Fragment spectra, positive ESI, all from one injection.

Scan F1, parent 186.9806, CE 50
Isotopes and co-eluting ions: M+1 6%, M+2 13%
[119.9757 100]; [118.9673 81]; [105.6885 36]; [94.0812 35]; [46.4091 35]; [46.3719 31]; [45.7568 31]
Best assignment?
Reads as inorganic or metal-containing ion. Observed at 881 s.

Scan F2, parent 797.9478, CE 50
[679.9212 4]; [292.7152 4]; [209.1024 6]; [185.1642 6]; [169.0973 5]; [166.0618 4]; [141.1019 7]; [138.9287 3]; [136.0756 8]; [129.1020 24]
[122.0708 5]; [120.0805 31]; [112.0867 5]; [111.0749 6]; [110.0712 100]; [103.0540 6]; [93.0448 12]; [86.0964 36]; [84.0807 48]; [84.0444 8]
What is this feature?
Low-mass fragments fit 141.1019 C7H13N2O+, 136.0756 C8H10NO+, 129.1020 C6H13N2O+, 122.0708 C6H8N3+, 120.0805 C8H10N+, 110.0712 C5H8N3+, 103.0540 C8H7+, 93.0448 C5H5N2+, 86.0964 C5H12N+, 84.0807 C5H10N+, 84.0444 C4H6NO+. Often a marker: 120.0805 (phenylalanine immonium), 110.0712 (histidine immonium), 86.0964 (leucine or isoleucine immonium); isomers are possible. The spectrum may be mixed. Observed at 882 s.

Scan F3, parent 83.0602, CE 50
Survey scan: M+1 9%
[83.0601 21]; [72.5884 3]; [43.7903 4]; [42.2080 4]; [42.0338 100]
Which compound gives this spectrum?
The ion is C4H7N2+. This scan alone may not settle the call. Observed at 882 s.
Peaks: 83.0601: C4H7N2+ precursor; 42.0338: C2H4N+ (loss of C2H3N)

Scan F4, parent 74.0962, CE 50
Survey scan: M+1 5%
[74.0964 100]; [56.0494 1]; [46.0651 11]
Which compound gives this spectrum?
The ion is C4H12N+. Possibly formed in the source. Observed at 882 s.
Peaks: 74.0964: C4H12N+ precursor; 46.0651: C2H8N+ (loss of C2H4)

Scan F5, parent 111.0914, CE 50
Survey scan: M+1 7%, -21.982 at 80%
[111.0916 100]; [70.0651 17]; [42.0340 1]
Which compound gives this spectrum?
The ion is C6H11N2+. This scan alone may not settle the call. Observed at 882 s.
Peaks: 111.0916: C6H11N2+ precursor; 70.0651: C4H8N+ (loss of C2H3N); 42.0340: C2H4N+ (loss of C4H7N)

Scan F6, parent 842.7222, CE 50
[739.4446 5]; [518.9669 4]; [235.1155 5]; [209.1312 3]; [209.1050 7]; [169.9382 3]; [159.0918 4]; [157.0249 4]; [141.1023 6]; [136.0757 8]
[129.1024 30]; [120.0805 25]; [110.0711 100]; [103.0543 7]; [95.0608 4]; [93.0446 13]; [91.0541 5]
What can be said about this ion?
Low-mass fragments fit 141.1023 C7H13N2O+, 136.0757 C8H10NO+, 129.1024 C6H13N2O+, 120.0805 C8H10N+, 110.0711 C5H8N3+, 103.0543 C8H7+, 93.0446 C5H5N2+. Often a marker: 120.0805 (phenylalanine immonium), 110.0711 (histidine immonium); isomers are possible. The spectrum may be mixed. Observed at 882 s.

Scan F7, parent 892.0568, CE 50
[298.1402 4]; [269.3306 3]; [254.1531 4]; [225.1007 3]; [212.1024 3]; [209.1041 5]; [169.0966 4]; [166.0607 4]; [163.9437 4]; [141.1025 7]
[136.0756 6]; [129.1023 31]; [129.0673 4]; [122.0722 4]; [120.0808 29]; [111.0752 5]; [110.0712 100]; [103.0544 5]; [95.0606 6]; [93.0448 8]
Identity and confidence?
Low-mass fragments fit 141.1025 C7H13N2O+, 136.0756 C8H10NO+, 129.1023 C6H13N2O+, 120.0808 C8H10N+, 110.0712 C5H8N3+, 95.0606 C5H7N2+, 93.0448 C5H5N2+. Often a marker: 120.0808 (phenylalanine immonium), 110.0712 (histidine immonium); isomers are possible. The spectrum may be mixed. Observed at 882 s.

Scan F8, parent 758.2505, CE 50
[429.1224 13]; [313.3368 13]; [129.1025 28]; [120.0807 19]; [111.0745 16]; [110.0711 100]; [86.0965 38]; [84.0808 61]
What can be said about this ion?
Low-mass fragments fit 129.1025 C6H13N2O+, 120.0807 C8H10N+, 110.0711 C5H8N3+, 86.0965 C5H12N+, 84.0808 C5H10N+. Often a marker: 120.0807 (phenylalanine immonium), 110.0711 (histidine immonium), 86.0965 (leucine or isoleucine immonium); isomers are possible. Observed at 882 s.

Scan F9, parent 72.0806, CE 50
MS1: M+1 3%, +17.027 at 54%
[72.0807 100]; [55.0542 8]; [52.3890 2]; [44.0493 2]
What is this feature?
Ion C4H10N+, likely [M+H]+ of C4H9N; structure open. Observed at 883 s.
Peaks: 72.0807: C4H10N+ precursor; 55.0542: C4H7+ (loss of NH3); 44.0493: C2H6N+ (loss of C2H4)
Candidates, with the chance of each: Pyrrolidine, C1CCNC1 as [M+H]+ (0.22); 1-aminobutan-2-ol, CCC(O)CN as [M+H-H2O]+ (0.03); none of these (0.75)

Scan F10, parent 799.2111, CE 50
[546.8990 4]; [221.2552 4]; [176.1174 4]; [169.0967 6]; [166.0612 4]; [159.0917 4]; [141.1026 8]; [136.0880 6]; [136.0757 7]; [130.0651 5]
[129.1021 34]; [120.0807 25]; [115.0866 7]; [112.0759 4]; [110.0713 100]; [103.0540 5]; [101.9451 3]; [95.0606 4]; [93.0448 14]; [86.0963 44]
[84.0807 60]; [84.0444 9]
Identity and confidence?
Low-mass fragments fit 169.0967 C8H13N2O2+, 141.1026 C7H13N2O+, 136.0757 C8H10NO+, 130.0651 C9H8N+, 129.1021 C6H13N2O+, 120.0807 C8H10N+, 115.0866 C5H11N2O+, 110.0713 C5H8N3+, 93.0448 C5H5N2+, 86.0963 C5H12N+, 84.0807 C5H10N+, 84.0444 C4H6NO+. Often a marker: 120.0807 (phenylalanine immonium), 110.0713 (histidine immonium), 86.0963 (leucine or isoleucine immonium); isomers are possible. The spectrum may be mixed. Observed at 883 s.

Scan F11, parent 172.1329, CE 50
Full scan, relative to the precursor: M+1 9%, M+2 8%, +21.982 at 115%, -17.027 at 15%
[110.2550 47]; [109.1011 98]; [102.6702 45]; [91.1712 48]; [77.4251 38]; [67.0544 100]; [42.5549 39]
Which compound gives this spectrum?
The ion is C9H18NO2+. Much of the strong signal is not assigned to this ion. Observed at 883 s.

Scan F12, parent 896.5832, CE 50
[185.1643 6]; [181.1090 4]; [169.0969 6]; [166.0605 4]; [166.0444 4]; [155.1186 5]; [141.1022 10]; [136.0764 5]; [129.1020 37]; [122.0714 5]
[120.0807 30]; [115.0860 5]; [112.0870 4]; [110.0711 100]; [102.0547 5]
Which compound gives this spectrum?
Low-mass fragments fit 169.0969 C8H13N2O2+, 141.1022 C7H13N2O+, 129.1020 C6H13N2O+, 120.0807 C8H10N+, 110.0711 C5H8N3+. Often a marker: 120.0807 (phenylalanine immonium), 110.0711 (histidine immonium); isomers are possible. The spectrum may be mixed. Observed at 883 s.

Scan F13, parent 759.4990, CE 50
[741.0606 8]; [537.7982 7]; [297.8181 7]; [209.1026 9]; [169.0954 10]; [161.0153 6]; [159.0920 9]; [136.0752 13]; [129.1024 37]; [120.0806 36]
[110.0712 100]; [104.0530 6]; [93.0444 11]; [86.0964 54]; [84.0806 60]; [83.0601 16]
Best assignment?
Low-mass fragments fit 136.0752 C8H10NO+, 129.1024 C6H13N2O+, 120.0806 C8H10N+, 110.0712 C5H8N3+, 93.0444 C5H5N2+, 86.0964 C5H12N+, 84.0806 C5H10N+, 83.0601 C4H7N2+. Often a marker: 120.0806 (phenylalanine immonium), 110.0712 (histidine immonium), 86.0964 (leucine or isoleucine immonium); isomers are possible. The spectrum may be mixed. Observed at 883 s.

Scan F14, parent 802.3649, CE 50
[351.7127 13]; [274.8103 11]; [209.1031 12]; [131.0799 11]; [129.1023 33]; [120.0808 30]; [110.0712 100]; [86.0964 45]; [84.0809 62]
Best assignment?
Low-mass fragments fit 129.1023 C6H13N2O+, 120.0808 C8H10N+, 110.0712 C5H8N3+, 86.0964 C5H12N+, 84.0809 C5H10N+. Often a marker: 120.0808 (phenylalanine immonium), 110.0712 (histidine immonium), 86.0964 (leucine or isoleucine immonium); isomers are possible. The spectrum may be mixed. Observed at 883 s.

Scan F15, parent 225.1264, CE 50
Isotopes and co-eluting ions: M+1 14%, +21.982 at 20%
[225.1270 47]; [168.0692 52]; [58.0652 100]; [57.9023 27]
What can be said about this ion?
Ion formula probably C8H21N2O3S+. Observed at 883 s.
Peaks: 225.1270: C8H21N2O3S+ precursor; 168.0692: C5H14NO3S+ (loss of C3H7N); 58.0652: C3H8N+

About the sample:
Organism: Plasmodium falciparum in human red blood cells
Instrument: Thermo Orbitrap Exploris 240
Material: red blood cells
Strain: PfD7-GFP
Dose: 41 µM
Health: infected
Time: 12 h
Sample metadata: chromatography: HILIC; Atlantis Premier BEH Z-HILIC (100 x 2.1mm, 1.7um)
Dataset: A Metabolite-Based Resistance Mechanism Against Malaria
